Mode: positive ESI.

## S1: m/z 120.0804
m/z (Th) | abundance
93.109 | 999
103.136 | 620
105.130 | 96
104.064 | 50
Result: Tentative composition C8H10N+. A better scan would help confirm this. Some main peaks are unassigned, so the spectrum may be mixed. Observed at 8.2 min.

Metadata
Source: Homo sapiens
Acquired on: LTQ Orbitrap Velos (Thermo Scientific)
Study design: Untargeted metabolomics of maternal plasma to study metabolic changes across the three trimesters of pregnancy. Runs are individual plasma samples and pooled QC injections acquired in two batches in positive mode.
Material: maternal plasma
Dataset: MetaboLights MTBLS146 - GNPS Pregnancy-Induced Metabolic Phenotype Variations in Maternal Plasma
